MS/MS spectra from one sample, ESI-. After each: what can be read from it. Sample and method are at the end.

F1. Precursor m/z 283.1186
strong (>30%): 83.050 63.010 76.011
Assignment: Best ion formula, uncertain: C14H19O6-. A better scan would help confirm this. The spectrum may be mixed. tR 33 s. CE 30.
Assigned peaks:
  63.010: CH3O3-
  83.050: C5H7O-

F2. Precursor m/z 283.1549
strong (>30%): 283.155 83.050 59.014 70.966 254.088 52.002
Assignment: Best ion formula, uncertain: C15H23O5-. The spectrum may be mixed. tR 33 s. CE 30.

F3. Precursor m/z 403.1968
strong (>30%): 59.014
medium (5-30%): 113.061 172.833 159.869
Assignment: Best ion formula, uncertain: C19H31O9-. The spectrum may be mixed. tR 32 s. CE 30.
Assigned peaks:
  59.014: C2H3O2-
  113.061: C6H9O2-

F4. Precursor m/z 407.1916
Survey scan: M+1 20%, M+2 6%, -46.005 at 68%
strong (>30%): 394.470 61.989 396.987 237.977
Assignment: Best ion formula, uncertain: C18H31O10-. A better scan would help confirm this. Much of the strong signal is not assigned to this ion. tR 33 s. CE 30.

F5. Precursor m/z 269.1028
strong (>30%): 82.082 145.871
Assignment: Best ion formula, uncertain: C13H17O6-. A better scan would help confirm this. The spectrum may be mixed. tR 33 s. CE 30.

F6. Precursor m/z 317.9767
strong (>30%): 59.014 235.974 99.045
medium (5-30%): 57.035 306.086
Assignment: No annotation. The spectrum may be mixed. tR 34 s. CE 30.

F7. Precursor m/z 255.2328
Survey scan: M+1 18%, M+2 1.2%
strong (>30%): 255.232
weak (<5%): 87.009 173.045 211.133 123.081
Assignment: Best ion formula, uncertain: C16H31O2-. A better scan would help confirm this. tR 34 s. CE 30.

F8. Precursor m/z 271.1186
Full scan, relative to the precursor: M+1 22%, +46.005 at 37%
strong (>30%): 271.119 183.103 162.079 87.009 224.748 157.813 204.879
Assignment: Best ion formula, uncertain: C13H19O6-. A better scan would help confirm this. tR 33 s. CE 30.

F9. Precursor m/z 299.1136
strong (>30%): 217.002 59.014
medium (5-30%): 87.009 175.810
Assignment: Best ion formula, uncertain: C14H19O7-. Another ion of the same compound would help confirm this. The spectrum may be mixed. tR 34 s. CE 30.

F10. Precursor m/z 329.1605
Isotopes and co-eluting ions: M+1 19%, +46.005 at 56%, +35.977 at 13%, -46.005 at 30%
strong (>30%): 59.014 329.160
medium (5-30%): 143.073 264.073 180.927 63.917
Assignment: Best ion formula, uncertain: C16H25O7-. A better scan would help confirm this. tR 32 s. CE 30.
Assigned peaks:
  59.014: C2H3O2-
  329.160: C16H25O7- (precursor)

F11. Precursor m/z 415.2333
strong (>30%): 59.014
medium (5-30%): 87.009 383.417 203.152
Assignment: Best ion formula, uncertain: C21H35O8-. The spectrum may be mixed. tR 35 s. CE 30.
Assigned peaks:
  59.014: C2H3O2-
  87.009: C3H3O3-

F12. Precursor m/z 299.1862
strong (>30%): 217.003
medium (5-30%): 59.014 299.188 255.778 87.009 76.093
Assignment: Best ion formula, uncertain: C16H27O5-. A better scan would help confirm this. Much of the strong signal is not assigned to this ion. The spectrum may be mixed. tR 34 s. CE 30.

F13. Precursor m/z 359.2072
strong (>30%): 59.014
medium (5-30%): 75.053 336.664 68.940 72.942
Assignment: Best ion formula, uncertain: C18H31O7-. The spectrum may be mixed. tR 34 s. CE 30.
Assigned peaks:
  59.014: C2H3O2-

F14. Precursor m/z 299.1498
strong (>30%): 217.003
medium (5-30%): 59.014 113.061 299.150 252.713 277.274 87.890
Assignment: Best ion formula, uncertain: C15H23O6-. Another ion of the same compound would help confirm this. Much of the strong signal is not assigned to this ion. The spectrum may be mixed. tR 32 s. CE 30.

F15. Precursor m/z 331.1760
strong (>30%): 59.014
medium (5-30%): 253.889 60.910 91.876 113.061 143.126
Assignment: Best ion formula, uncertain: C16H27O7-. The spectrum may be mixed. tR 33 s. CE 30.
Assigned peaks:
  59.014: C2H3O2-
  113.061: C6H9O2-

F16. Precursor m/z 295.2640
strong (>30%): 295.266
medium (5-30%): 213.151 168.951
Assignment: Best ion formula, uncertain: C19H35O2-. A better scan would help confirm this. The spectrum may be mixed. tR 34 s. CE 30.

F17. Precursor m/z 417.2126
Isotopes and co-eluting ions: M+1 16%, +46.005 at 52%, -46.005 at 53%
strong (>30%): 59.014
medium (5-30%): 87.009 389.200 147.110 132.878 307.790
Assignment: Ion formula C20H33O9-; adduct and structure open. A better scan would help confirm this. tR 33 s. CE 30.
Assigned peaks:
  59.014: C2H3O2-
  87.009: C3H3O3-

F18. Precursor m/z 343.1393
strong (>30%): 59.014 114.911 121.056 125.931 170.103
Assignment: Ion formula C16H23O8-; adduct and structure open. A better scan would help confirm this. Much of the strong signal is not assigned to this ion. The spectrum may be mixed. tR 33 s. CE 30.

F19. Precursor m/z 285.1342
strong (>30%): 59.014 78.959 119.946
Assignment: Ion formula C14H21O6-; adduct and structure open. A better scan would help confirm this. The spectrum may be mixed. tR 34 s. CE 30.

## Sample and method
Sample origin: Caenorhabditis elegans
Instrument: Thermo Orbitrap ID-X Tribrid
Preparation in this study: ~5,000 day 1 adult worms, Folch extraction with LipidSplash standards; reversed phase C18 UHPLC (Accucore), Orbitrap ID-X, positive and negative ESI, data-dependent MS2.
Medium: NGM plates with OP50, 51 mM NaCl
Time: day 1 adult
Method: negative mode lipidomics, C18
Genotype: wild type
Material: whole worms (day 1 adults)
Title: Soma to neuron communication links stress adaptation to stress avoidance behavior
